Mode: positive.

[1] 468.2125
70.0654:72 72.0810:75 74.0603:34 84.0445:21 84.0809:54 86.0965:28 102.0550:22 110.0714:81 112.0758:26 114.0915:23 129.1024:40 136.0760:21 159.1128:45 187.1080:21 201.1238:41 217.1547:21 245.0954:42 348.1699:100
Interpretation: Ranked ion formulas (unconfirmed): C25H30N3O6+ 0.60. Top candidate: [M+H]+ of C25H29N3O6. Assuming C25H30N3O6+: peaks explained: 348.1699 C21H22N3O2+, 110.0714 C5H8N3+, 72.0810 C4H10N+. RT = 26 s

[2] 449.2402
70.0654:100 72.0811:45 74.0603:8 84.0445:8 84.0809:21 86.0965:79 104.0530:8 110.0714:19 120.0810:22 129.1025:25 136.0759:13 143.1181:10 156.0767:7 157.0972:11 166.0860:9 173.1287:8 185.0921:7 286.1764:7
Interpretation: Peaks explained: 86.0965 C5H12N+, 70.0654 C4H8N+. Best ion formula, uncertain: C22H33N4O6+. Confidence 0.56. RT = 155 s

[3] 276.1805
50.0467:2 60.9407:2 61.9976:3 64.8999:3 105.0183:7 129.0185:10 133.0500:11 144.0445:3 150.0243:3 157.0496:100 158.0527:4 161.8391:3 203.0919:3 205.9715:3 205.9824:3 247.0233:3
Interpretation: Best ion formula, uncertain: C13H26NO5+. This scan alone may not settle the call. Some main peaks are unassigned, so the spectrum may be mixed. RT = 218 s

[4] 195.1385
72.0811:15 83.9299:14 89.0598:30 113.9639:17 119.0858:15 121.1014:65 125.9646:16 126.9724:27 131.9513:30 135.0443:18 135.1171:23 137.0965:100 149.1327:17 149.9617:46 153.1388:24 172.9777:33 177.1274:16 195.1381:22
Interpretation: Losses from the precursor: H2O to 177.1274, CH2O2 to 149.1327, C2H4O2 to 135.1171. Low-mass fragments fit 137.0965 C9H13O+, 121.1014 C9H13+, 89.0598 C4H9O2+. Commonly read as 89.0598 (polyethylene glycol unit), though other structures fit. RT = 214 s

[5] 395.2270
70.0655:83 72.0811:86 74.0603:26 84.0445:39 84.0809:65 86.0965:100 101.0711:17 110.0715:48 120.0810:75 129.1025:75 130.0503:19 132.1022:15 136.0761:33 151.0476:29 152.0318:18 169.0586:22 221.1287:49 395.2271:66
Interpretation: [M+Na]+ of C17H32N4O5; a weak lead is Ile-Ile-Gln, CCC(C)C(N)C(=O)NC(C(=O)NC(CCC(N)=O)C(=O)O)C(C)CC or something close to it. This ion alone may not settle the call. Confidence 0.52. RT = 54 s

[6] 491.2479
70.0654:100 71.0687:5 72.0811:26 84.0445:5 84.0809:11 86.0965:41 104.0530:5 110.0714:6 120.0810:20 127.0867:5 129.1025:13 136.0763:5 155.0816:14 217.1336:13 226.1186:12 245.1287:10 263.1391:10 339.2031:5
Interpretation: Fragment formulas: 86.0965 C5H12N+, 72.0811 C4H10N+, 70.0654 C4H8N+. Best ion formula, uncertain: C24H35N4O7+. Confidence 0.67. RT = 156 s

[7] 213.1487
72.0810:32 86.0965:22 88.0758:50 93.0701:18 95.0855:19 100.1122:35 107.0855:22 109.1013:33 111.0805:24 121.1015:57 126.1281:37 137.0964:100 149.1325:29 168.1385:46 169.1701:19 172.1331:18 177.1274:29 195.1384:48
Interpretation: Losses from the precursor: H2O to 195.1384, 2 H2O to 177.1274, CH2O2 + H2O to 149.1325. Low-mass fragments fit 168.1385 C10H18NO+, 137.0964 C9H13O+, 121.1015 C9H13+. RT = 215 s

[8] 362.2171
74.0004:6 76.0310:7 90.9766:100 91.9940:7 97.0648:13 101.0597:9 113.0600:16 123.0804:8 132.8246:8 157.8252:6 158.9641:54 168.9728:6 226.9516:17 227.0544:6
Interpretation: Ion formula C17H32NO7+; adduct and structure open. This scan alone may not settle the call. Some main peaks are unassigned, so the spectrum may be mixed. RT = 219 s

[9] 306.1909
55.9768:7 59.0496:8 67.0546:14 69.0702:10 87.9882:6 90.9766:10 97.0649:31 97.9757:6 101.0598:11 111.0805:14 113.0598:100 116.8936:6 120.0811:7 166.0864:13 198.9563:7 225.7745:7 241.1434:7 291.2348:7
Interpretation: Fragments: 113.0598 C6H9O2+, 111.0805 C7H11O+, 97.0649 C6H9O+, 67.0546 C5H7+. Likely formula C14H24O6 ([M+NH4]+, ion C14H28NO6+). Confidence 0.83. RT = 209 s

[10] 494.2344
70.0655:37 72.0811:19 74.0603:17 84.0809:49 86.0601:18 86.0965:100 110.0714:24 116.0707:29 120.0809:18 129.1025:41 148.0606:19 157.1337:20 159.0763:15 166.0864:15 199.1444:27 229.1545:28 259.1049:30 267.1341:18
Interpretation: Low-mass fragments fit 129.1025 C6H13N2O+, 86.0965 C5H12N+, 84.0809 C5H10N+. Commonly read as 86.0965 (leucine or isoleucine immonium), 84.0809 (lysine or pipecolate immonium), though other structures fit. Ranked ion formulas (unconfirmed): C20H36N3O11+ 0.22. RT = 59 s

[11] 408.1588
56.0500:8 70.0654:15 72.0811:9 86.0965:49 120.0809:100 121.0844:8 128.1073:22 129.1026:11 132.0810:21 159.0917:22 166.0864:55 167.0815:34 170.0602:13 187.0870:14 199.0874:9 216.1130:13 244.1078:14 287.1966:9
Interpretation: Fragments: 166.0864 C9H12NO2+, 120.0809 C8H10N+. Best ion formula, uncertain: C19H26N3O5S+. Confidence 0.51. RT = 182 s

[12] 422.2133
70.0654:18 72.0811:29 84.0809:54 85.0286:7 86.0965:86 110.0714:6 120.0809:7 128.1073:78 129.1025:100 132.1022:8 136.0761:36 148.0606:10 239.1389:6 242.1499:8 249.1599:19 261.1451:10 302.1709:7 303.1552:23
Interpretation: Best ion formula, uncertain: C17H32N3O9+. This ion alone may not settle the call. Confidence 0.87. RT = 66 s

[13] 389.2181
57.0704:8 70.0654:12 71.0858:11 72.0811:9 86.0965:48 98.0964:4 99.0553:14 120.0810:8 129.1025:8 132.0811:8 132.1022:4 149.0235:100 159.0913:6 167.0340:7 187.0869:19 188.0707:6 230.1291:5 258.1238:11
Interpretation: Fragment formulas: 187.0869 C11H11N2O+, 149.0235 C8H5O3+, 86.0965 C5H12N+. [M+H]+ of C20H28N4O4; a weak lead is CCC(C)C(NC(=O)C(C)N)C(=O)NC(Cc1c[nH]c2ccccc12)C(=O)O or something close to it. Confidence 0.51. RT = 177 s

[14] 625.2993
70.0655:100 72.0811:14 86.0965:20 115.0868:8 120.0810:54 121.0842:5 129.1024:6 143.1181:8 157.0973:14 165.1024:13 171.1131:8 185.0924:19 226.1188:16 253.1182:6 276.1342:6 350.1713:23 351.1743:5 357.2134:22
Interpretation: Fragment formulas: 357.2134 C16H29N4O5+, 350.1713 C17H24N3O5+, 120.0810 C8H10N+, 70.0655 C4H8N+. [M+H]+ of C31H40N6O8; a weak lead is NC(=O)CCC(NC(=O)C(N)Cc1ccccc1)C(=O)N1CCCC1C(=O)NC(CO)C(=O)NC(Cc1ccccc1)C(=O)O or something close to it. Class: Carboxylic acids and derivatives. Confidence 0.58. RT = 168 s.
Possible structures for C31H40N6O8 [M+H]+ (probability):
NC(=O)CCC(NC(=O)C(N)Cc1ccccc1)C(=O)N1CCCC1C(=O)NC(CO)C(=O)NC(Cc1ccccc1)C(=O)O, p=58%
something else, p=42%

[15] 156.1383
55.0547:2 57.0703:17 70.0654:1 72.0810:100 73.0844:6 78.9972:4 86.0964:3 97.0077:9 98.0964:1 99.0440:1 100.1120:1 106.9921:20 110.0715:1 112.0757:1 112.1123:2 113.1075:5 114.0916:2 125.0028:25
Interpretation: Peaks explained: 72.0810 C4H10N+, 57.0703 C4H9+. Likely formula C9H17NO ([M+H]+, ion C9H18NO+). Confidence 0.81. RT = 191 s

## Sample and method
Organism or sample type: Clostridium ramosum
MS platform: Q Exactive
Preparation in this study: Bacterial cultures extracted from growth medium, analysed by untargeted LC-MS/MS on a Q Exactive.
Treatment: bile acids added
Material: bacterial culture
Time: 72 h
Strain: Thomasclavelia ramosa AO31
Title: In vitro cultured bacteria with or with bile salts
